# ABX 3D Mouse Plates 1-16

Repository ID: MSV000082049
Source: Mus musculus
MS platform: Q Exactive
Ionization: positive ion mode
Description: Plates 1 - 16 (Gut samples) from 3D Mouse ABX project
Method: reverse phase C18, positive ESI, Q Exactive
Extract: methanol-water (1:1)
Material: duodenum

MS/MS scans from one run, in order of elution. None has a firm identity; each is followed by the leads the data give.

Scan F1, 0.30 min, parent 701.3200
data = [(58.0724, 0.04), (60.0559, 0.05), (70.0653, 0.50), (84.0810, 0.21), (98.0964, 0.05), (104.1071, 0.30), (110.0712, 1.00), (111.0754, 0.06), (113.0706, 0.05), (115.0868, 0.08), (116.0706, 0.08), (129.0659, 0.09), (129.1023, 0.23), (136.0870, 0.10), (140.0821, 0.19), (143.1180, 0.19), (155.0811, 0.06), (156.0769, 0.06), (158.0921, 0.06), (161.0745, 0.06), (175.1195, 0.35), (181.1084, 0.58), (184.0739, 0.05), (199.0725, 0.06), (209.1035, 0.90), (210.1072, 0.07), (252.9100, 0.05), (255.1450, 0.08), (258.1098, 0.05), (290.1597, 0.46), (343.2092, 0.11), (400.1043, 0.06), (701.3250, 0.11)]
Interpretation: Tentative formulas, best first: C26H49N6O16+ (100% of fragment height). If right, neutral C26H48N6O16, [M+H]+. Assuming C26H49N6O16+: main product ions: 400.1043 C8H22N3O15+, 343.2092 C14H27N6O4+, 290.1597 C13H24NO6+, 255.1450 C11H19N4O3+, 209.1035 C9H13N4O2+, 199.0725 C9H7N6+, 181.1084 C8H13N4O+, 175.1195 C6H15N4O2+, 158.0921 C6H12N3O2+, 156.0769 C6H10N3O2+, 155.0811 C7H11N2O2+, 143.1180 C7H15N2O+, 140.0821 C6H10N3O+, 136.0870 C7H10N3+, 129.0659 C5H9N2O2+, 116.0706 C5H10NO2+, 115.0868 C5H11N2O+, 113.0706 C5H9N2O+, 110.0712 C5H8N3+, 104.1071 C5H14NO+, 98.0964 C6H12N+, 84.0810 C5H10N+, 70.0653 C4H8N+. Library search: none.

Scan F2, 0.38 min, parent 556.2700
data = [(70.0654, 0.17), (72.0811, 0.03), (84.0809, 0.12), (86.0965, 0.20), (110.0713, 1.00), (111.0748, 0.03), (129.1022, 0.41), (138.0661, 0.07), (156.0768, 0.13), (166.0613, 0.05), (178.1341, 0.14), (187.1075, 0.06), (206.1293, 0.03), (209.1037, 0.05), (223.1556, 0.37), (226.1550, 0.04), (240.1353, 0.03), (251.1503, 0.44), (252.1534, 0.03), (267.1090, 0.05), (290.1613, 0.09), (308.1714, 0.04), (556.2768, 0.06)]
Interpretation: C23H38N7O9+; most likely C23H37N7O9 as [M+H]+. No structure assigned. A better scan would help confirm this. Estimated probability 0.79.
Peak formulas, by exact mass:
  70.0654: C4H8N+
  84.0809: C5H10N+
  86.0965: C5H12N+
  110.0713: C5H8N3+
  138.0661: C6H8N3O+
  156.0768: C6H10N3O2+
  166.0613: C7H8N3O2+
  178.1341: C10H16N3+
  187.1075: C8H15N2O3+
  209.1037: C9H13N4O2+
  223.1556: C11H19N4O+
  226.1550: C11H20N3O2+
  251.1503: C12H19N4O2+
  267.1090: C11H15N4O4+
  290.1613: C14H20N5O2+
  556.2768: C23H38N7O9+ (precursor)

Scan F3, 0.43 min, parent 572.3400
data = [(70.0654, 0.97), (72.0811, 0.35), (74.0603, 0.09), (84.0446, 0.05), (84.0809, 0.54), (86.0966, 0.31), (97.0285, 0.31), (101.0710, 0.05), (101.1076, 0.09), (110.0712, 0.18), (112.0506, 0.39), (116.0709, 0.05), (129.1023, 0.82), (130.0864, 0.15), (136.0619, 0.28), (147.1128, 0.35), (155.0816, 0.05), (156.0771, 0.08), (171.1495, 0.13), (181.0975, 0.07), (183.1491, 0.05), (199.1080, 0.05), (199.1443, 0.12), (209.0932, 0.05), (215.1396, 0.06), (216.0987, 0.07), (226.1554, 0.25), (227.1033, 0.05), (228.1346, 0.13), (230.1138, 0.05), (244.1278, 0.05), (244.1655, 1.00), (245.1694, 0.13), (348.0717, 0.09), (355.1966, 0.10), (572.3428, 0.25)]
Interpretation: Tentative composition C25H46N7O8+. Estimated probability 0.54.
Peak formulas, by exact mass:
  70.0654: C4H8N+
  72.0811: C4H10N+
  74.0603: C3H8NO+
  84.0446: C4H6NO+
  84.0809: C5H10N+
  86.0966: C5H12N+
  97.0285: C5H5O2+
  101.0710: C4H9N2O+
  101.1076: C5H13N2+
  110.0712: C5H8N3+
  112.0506: C4H6N3O+
  116.0709: C5H10NO2+
  130.0864: C6H12NO2+
  136.0619: C5H6N5+
  147.1128: C6H15N2O2+
  155.0816: C7H11N2O2+
  156.0771: C6H10N3O2+
  171.1495: C9H19N2O+
  181.0975: C9H13N2O2+
  183.1491: C10H19N2O+
  199.1080: C9H15N2O3+
  199.1443: C10H19N2O2+
  215.1396: C10H19N2O3+
  226.1554: C11H20N3O2+
  228.1346: C10H18N3O3+
  230.1138: C9H16N3O4+
  244.1655: C11H22N3O3+
  572.3428: C25H46N7O8+ (precursor)

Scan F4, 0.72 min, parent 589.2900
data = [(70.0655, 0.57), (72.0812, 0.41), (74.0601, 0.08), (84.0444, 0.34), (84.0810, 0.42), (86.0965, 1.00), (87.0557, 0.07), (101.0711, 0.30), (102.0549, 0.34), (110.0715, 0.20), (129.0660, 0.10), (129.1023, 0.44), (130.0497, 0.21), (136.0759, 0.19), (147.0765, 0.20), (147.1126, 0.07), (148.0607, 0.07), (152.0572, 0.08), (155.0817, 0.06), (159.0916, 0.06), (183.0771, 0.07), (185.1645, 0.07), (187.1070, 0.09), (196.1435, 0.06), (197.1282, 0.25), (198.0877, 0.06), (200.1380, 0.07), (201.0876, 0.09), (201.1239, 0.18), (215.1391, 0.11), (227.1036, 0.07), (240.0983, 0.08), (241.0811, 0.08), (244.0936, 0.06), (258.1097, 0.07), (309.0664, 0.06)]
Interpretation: Low-mass fragments fit 159.0916 C10H11N2+, 155.0817 C7H11N2O2+, 148.0607 C5H10NO4+, 147.1126 C6H15N2O2+, 147.0765 C5H11N2O3+, 136.0759 C8H10NO+, 130.0497 C5H8NO3+, 129.0660 C5H9N2O2+, 110.0715 C5H8N3+, 102.0549 C4H8NO2+, 101.0711 C4H9N2O+, 87.0557 C3H7N2O+, 86.0965 C5H12N+, 84.0810 C5H10N+, 84.0444 C4H6NO+, 74.0601 C3H8NO+, 72.0812 C4H10N+, 70.0655 C4H8N+. Often a marker: 136.0759 (tyrosine immonium), 110.0715 (histidine immonium), 86.0965 (leucine or isoleucine immonium); isomers are possible. Formula: undetermined. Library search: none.

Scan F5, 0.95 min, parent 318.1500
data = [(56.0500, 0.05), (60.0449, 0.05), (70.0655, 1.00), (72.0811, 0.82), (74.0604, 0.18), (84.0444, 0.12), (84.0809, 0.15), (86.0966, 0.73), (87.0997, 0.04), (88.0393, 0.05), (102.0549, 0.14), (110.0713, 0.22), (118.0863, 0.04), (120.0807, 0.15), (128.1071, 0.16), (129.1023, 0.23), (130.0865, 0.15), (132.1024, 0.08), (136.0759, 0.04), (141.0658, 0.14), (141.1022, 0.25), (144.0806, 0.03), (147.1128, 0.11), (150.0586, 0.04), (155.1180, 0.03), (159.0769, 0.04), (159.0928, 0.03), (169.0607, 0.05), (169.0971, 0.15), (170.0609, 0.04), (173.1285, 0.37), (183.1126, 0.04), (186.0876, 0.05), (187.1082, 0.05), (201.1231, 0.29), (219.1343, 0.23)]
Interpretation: Low-mass fragments fit 173.1285 C8H17N2O2+, 169.0971 C8H13N2O2+, 169.0607 C7H9N2O3+, 147.1128 C6H15N2O2+, 141.1022 C7H13N2O+, 141.0658 C6H9N2O2+, 132.1024 C6H14NO2+, 130.0865 C6H12NO2+, 128.1071 C7H14NO+, 120.0807 C8H10N+, 110.0713 C5H8N3+, 102.0549 C4H8NO2+, 86.0966 C5H12N+, 84.0809 C5H10N+, 84.0444 C4H6NO+, 74.0604 C3H8NO+, 72.0811 C4H10N+, 70.0655 C4H8N+, 60.0449 C2H6NO+, 56.0500 C3H6N+. Often a marker: 110.0713 (histidine immonium), 86.0966 (leucine or isoleucine immonium), 84.0809 (lysine or pipecolate immonium); isomers are possible. Tentative formulas, best first: C18H21FNO3+ (58% of fragment height). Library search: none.

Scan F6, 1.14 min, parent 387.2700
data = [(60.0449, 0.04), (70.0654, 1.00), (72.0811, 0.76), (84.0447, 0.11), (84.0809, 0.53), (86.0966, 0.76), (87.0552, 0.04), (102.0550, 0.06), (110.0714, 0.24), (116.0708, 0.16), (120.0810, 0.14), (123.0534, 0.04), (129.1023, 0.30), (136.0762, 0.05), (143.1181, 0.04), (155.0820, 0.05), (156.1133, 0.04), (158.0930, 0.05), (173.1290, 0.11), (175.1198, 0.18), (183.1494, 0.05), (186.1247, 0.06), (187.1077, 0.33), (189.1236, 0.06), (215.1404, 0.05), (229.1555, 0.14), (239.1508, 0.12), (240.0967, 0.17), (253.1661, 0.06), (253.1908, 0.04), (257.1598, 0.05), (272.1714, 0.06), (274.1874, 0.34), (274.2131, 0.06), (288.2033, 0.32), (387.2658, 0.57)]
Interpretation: Low-mass fragments fit 173.1290 C8H17N2O2+, 155.0820 C7H11N2O2+, 136.0762 C8H10NO+, 120.0810 C8H10N+, 116.0708 C5H10NO2+, 110.0714 C5H8N3+, 102.0550 C4H8NO2+, 86.0966 C5H12N+, 84.0809 C5H10N+, 84.0447 C4H6NO+, 72.0811 C4H10N+, 70.0654 C4H8N+. Often a marker: 110.0714 (histidine immonium), 86.0966 (leucine or isoleucine immonium), 84.0809 (lysine or pipecolate immonium); isomers are possible. Formula: undetermined. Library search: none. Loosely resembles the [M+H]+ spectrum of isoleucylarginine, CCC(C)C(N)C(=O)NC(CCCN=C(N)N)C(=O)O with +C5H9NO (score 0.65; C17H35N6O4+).

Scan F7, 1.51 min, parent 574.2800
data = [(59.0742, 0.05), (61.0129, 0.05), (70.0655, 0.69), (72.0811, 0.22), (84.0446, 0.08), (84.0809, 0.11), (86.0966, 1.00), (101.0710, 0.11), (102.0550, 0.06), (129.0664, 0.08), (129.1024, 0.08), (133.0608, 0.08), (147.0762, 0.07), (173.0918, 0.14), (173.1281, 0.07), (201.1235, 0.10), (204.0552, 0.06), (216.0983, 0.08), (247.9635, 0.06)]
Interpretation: Low-mass fragments fit 173.0918 C7H13N2O3+, 147.0762 C5H11N2O3+, 129.0664 C5H9N2O2+, 102.0550 C4H8NO2+, 101.0710 C4H9N2O+, 86.0966 C5H12N+, 84.0809 C5H10N+, 84.0446 C4H6NO+, 72.0811 C4H10N+, 70.0655 C4H8N+. Often a marker: 86.0966 (leucine or isoleucine immonium), 70.0655 (proline immonium); isomers are possible. Formula: undetermined. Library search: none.

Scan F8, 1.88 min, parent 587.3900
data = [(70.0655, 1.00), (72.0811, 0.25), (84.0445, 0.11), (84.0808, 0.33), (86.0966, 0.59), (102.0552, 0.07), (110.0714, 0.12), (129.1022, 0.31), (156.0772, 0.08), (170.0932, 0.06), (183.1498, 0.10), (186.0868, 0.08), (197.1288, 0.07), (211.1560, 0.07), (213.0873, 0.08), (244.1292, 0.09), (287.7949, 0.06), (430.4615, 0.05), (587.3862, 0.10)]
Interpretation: Low-mass fragments fit 156.0772 C6H10N3O2+, 110.0714 C5H8N3+, 102.0552 C4H8NO2+, 86.0966 C5H12N+, 84.0808 C5H10N+, 84.0445 C4H6NO+, 72.0811 C4H10N+, 70.0655 C4H8N+. Often a marker: 86.0966 (leucine or isoleucine immonium), 84.0808 (lysine or pipecolate immonium), 70.0655 (proline immonium); isomers are possible. Formula: undetermined. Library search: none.

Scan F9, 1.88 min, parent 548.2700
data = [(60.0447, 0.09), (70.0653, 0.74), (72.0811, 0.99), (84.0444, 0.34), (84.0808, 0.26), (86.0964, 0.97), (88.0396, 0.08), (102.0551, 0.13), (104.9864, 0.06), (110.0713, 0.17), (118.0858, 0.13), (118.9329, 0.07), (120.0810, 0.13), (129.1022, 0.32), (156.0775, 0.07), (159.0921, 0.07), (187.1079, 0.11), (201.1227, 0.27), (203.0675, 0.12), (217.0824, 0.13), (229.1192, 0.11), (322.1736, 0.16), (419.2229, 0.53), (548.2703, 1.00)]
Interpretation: Tentative composition C26H38N5O8+. Another ion of the same compound would help confirm this. Estimated probability 0.68.
Peak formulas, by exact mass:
  60.0447: C2H6NO+
  70.0653: C4H8N+
  72.0811: C4H10N+
  84.0444: C4H6NO+
  84.0808: C5H10N+
  86.0964: C5H12N+
  88.0396: C3H6NO2+
  102.0551: C4H8NO2+
  110.0713: C5H8N3+
  118.0858: C5H12NO2+
  120.0810: C8H10N+
  156.0775: C6H10N3O2+
  159.0921: C10H11N2+
  187.1079: C8H15N2O3+
  201.1227: C9H17N2O3+
  217.0824: C8H13N2O5+
  229.1192: C10H17N2O4+
  548.2703: C26H38N5O8+ (precursor)

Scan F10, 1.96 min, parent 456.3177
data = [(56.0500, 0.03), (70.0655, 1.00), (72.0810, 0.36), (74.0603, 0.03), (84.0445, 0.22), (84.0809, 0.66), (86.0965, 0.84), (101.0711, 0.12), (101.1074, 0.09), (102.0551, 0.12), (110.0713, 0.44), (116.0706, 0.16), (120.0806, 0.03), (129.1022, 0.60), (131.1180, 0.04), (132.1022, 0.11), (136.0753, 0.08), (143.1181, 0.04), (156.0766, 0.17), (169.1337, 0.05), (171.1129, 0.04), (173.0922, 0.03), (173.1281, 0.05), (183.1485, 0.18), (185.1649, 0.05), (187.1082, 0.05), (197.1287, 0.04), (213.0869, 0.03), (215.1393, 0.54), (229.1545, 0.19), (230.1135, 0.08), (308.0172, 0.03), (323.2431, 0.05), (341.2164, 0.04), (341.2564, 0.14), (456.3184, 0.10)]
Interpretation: C22H42N5O5+; most likely C22H41N5O5 as [M+H]+. No structure assigned. A better scan would help confirm this. Estimated probability 0.87.
Peak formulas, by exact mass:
  70.0655: C4H8N+
  72.0810: C4H10N+
  84.0445: C4H6NO+
  84.0809: C5H10N+
  86.0965: C5H12N+
  101.0711: C4H9N2O+
  101.1074: C5H13N2+
  102.0551: C4H8NO2+
  110.0713: C5H8N3+
  116.0706: C5H10NO2+
  132.1022: C6H14NO2+
  136.0753: C8H10NO+
  143.1181: C7H15N2O+
  156.0766: C6H10N3O2+
  169.1337: C9H17N2O+
  173.1281: C8H17N2O2+
  183.1485: C10H19N2O+
  185.1649: C10H21N2O+
  187.1082: C8H15N2O3+
  197.1287: C10H17N2O2+
  215.1393: C10H19N2O3+
  229.1545: C11H21N2O3+
  230.1135: C9H16N3O4+
  456.3184: C22H42N5O5+ (precursor)

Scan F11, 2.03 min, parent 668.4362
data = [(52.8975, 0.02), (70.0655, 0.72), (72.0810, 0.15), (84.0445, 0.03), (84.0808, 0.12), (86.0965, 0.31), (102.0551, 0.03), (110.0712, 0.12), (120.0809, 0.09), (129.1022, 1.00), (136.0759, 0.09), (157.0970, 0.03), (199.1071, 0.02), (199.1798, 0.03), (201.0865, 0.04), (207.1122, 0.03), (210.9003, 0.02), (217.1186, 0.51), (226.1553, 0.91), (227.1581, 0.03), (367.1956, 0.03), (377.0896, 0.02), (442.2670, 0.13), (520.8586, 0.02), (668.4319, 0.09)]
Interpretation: Low-mass fragments fit 136.0759 C8H10NO+, 120.0809 C8H10N+, 110.0712 C5H8N3+, 86.0965 C5H12N+, 84.0808 C5H10N+, 72.0810 C4H10N+, 70.0655 C4H8N+. Often a marker: 86.0965 (leucine or isoleucine immonium), 70.0655 (proline immonium); isomers are possible. Formula: undetermined. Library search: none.

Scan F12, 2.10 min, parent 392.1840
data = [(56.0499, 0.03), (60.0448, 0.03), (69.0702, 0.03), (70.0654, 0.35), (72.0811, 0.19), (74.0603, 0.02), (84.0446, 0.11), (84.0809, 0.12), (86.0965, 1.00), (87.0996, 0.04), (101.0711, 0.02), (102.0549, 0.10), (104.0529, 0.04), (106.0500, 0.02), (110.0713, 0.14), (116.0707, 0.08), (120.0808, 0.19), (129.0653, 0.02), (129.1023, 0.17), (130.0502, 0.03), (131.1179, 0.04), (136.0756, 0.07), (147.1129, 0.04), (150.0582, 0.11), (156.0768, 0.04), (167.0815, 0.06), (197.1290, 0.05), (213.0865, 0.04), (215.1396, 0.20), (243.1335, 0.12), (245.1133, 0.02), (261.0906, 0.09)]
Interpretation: Low-mass fragments fit 167.0815 C8H11N2O2+, 136.0756 C8H10NO+, 120.0808 C8H10N+, 116.0707 C5H10NO2+, 110.0713 C5H8N3+, 102.0549 C4H8NO2+, 86.0965 C5H12N+, 84.0809 C5H10N+, 84.0446 C4H6NO+, 72.0811 C4H10N+, 70.0654 C4H8N+. Often a marker: 120.0808 (phenylalanine immonium), 86.0965 (leucine or isoleucine immonium), 70.0654 (proline immonium); isomers are possible. Formula: undetermined. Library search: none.

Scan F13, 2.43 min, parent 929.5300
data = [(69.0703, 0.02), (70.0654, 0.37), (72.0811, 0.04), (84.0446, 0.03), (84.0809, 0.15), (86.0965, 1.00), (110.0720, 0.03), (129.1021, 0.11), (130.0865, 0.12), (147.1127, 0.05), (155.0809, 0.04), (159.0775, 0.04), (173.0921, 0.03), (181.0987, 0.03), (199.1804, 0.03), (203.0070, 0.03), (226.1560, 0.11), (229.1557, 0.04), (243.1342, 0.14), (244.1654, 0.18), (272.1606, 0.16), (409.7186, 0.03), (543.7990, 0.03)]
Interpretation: Low-mass fragments fit 147.1127 C6H15N2O2+, 130.0865 C6H12NO2+, 86.0965 C5H12N+, 84.0809 C5H10N+, 70.0654 C4H8N+. Often a marker: 86.0965 (leucine or isoleucine immonium), 70.0654 (proline immonium); isomers are possible. Formula: undetermined. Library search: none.

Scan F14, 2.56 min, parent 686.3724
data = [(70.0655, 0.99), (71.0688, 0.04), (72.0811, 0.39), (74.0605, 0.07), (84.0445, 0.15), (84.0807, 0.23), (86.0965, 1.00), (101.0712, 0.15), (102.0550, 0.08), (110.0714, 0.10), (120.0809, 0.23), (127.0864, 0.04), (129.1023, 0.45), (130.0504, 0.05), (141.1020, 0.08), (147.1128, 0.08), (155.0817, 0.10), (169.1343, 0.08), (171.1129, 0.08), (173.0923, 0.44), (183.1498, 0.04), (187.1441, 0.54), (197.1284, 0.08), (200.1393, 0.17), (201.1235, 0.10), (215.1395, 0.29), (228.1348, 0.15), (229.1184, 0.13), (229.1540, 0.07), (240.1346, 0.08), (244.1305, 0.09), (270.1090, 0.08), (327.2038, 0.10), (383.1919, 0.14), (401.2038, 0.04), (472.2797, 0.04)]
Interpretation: C30H52N7O11+; most likely C30H51N7O11 as [M+H]+. No structure assigned. Estimated probability 0.85.
Peak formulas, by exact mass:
  70.0655: C4H8N+
  72.0811: C4H10N+
  74.0605: C3H8NO+
  84.0445: C4H6NO+
  84.0807: C5H10N+
  86.0965: C5H12N+
  101.0712: C4H9N2O+
  102.0550: C4H8NO2+
  110.0714: C5H8N3+
  120.0809: C8H10N+
  130.0504: C5H8NO3+
  141.1020: C7H13N2O+
  147.1128: C6H15N2O2+
  155.0817: C7H11N2O2+
  169.1343: C9H17N2O+
  171.1129: C8H15N2O2+
  173.0923: C7H13N2O3+
  183.1498: C10H19N2O+
  187.1441: C9H19N2O2+
  197.1284: C10H17N2O2+
  200.1393: C9H18N3O2+
  201.1235: C9H17N2O3+
  215.1395: C10H19N2O3+
  228.1348: C10H18N3O3+
  229.1184: C10H17N2O4+
  229.1540: C11H21N2O3+
  240.1346: C11H18N3O3+
  244.1305: C11H14N7+
  327.2038: C15H27N4O4+
  401.2038: C17H29N4O7+

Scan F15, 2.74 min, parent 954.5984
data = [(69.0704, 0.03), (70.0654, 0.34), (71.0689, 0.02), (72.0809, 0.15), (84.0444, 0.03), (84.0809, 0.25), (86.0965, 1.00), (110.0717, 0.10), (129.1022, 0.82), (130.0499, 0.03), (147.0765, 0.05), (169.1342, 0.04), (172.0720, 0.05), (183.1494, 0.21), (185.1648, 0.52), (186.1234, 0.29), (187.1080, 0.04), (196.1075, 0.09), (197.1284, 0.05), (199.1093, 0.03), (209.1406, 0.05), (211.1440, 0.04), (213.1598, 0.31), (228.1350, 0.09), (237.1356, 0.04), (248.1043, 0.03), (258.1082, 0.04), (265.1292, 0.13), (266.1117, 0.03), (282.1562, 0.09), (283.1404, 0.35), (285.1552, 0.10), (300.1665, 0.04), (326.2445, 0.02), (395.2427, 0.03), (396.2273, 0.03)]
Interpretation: Low-mass fragments fit 110.0717 C5H8N3+, 86.0965 C5H12N+, 84.0809 C5H10N+, 72.0809 C4H10N+, 70.0654 C4H8N+. Often a marker: 86.0965 (leucine or isoleucine immonium), 84.0809 (lysine or pipecolate immonium), 70.0654 (proline immonium); isomers are possible. Formula: undetermined. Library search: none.

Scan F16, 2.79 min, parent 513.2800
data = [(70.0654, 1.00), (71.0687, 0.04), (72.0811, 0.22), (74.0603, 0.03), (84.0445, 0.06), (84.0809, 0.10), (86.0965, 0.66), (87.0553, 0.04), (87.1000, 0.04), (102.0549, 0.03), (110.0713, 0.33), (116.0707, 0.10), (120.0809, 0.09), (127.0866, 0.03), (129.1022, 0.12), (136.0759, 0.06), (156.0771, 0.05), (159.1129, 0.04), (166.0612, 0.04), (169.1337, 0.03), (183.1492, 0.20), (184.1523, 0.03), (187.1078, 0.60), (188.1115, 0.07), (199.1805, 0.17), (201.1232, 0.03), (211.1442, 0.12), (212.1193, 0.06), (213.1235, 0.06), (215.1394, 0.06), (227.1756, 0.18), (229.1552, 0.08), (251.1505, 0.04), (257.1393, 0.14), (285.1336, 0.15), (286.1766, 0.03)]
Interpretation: Low-mass fragments fit 136.0759 C8H10NO+, 120.0809 C8H10N+, 116.0707 C5H10NO2+, 110.0713 C5H8N3+, 86.0965 C5H12N+, 84.0809 C5H10N+, 84.0445 C4H6NO+, 72.0811 C4H10N+, 70.0654 C4H8N+. Often a marker: 110.0713 (histidine immonium), 86.0965 (leucine or isoleucine immonium), 70.0654 (proline immonium); isomers are possible. Tentative formulas, best first: C25H41N2O9+ (90% of fragment height). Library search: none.
